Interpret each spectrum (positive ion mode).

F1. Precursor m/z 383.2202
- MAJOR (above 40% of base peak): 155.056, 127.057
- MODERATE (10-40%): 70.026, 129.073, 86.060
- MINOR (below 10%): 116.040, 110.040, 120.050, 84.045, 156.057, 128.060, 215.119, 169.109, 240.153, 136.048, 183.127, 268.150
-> Fragments with one fitting formula: 86.060 C4H8NO+, 84.045 C4H6NO+. Eluted at 2.6 min.

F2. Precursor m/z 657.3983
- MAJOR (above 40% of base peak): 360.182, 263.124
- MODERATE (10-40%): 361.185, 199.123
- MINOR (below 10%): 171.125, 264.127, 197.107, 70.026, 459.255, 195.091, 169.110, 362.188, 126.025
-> No annotation. Eluted at 3.2 min.

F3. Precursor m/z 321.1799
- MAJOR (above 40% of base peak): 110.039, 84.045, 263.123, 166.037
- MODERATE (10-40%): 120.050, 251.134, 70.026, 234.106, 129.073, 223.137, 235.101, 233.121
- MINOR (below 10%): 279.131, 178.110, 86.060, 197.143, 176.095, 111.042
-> Fragments with one fitting formula: 86.060 C4H8NO+, 84.045 C4H6NO+. Eluted at 2.5 min.

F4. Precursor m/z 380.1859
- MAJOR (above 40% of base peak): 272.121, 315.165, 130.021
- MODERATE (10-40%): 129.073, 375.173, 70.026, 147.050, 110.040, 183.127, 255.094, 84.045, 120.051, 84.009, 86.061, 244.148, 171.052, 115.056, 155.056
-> Fragments with one fitting formula: 84.045 C4H6NO+, 84.009 C3H2NO2+. Eluted at 2.4 min.

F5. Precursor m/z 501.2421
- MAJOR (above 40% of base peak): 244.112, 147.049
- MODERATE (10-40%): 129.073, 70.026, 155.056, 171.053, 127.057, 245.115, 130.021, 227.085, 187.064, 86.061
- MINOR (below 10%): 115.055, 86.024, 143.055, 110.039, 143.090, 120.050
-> Fragments with one fitting formula: 86.061 C4H8NO+, 86.024 C3H4NO2+. Eluted at 2.5 min.

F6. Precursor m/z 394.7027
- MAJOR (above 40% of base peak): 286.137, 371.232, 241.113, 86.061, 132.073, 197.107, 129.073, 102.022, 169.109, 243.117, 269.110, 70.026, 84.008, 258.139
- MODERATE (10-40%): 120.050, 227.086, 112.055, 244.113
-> Fragments with one fitting formula: 84.008 C3H2NO2+. Eluted at 2.6 min.

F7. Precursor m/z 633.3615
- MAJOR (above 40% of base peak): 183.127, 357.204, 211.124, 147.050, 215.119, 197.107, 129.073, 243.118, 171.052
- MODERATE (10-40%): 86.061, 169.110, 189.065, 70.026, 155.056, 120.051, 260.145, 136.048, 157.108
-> Fragments with one fitting formula: 157.108 C6H13N4O+. Eluted at 2.8 min.

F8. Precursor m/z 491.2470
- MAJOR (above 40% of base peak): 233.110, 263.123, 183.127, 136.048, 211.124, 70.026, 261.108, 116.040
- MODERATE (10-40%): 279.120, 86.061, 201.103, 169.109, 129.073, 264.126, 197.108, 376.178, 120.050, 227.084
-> Unassigned. Eluted at 2.8 min.

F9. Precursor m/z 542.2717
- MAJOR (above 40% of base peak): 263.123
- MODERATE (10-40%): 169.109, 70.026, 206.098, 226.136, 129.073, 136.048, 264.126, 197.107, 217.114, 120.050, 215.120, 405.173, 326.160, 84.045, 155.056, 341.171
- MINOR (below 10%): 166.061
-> Fragments with one fitting formula: 84.045 C4H6NO+. Eluted at 3.1 min.

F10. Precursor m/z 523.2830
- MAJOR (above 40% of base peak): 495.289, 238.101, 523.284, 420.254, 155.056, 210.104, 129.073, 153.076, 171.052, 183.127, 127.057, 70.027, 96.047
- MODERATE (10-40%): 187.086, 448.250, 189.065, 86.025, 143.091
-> Mass differences fit C2H5NO2 to 448.250. Fragments with one fitting formula: 153.076 C5H13O5+. Eluted at 2.3 min.

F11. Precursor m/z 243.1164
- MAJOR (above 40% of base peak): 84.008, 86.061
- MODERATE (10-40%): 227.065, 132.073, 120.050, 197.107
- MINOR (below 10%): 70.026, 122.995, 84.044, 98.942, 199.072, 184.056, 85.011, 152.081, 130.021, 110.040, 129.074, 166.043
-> Fragments with one fitting formula: 84.044 C4H6NO+, 84.008 C3H2NO2+. Eluted at 2.4 min.

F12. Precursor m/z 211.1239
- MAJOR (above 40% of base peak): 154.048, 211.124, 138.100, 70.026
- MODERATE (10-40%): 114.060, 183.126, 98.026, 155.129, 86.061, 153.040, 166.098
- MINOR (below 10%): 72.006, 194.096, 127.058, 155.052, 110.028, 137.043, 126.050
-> Not annotated. Eluted at 2.7 min.

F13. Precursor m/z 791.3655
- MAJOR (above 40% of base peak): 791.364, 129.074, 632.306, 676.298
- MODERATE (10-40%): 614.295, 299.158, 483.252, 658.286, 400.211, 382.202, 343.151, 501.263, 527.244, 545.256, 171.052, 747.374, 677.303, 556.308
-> Mass differences fit CO2 to 747.374. Eluted at 2.3 min.

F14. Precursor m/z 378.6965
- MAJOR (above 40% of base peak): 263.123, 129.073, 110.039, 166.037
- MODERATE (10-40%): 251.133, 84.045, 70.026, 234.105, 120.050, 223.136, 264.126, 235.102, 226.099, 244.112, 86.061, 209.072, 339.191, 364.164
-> Fragments with one fitting formula: 84.045 C4H6NO+. Eluted at 2.6 min.

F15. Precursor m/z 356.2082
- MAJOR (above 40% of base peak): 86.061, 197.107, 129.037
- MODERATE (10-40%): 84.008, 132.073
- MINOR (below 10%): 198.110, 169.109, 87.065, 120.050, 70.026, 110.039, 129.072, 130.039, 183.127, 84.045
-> Fragments with one fitting formula: 169.109 C7H13N4O+, 84.008 C3H2NO2+. Eluted at 3.1 min.

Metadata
Organism or sample type: Staphylococcus sp.
Acquired on: impact HD
Setting: human skin isolate
Extract: SPE HLB, 100% MeOH elution
Medium: TSB
Material: culture extract of skin isolate
Dataset: Human Skin Microbiome Isolates
Tags: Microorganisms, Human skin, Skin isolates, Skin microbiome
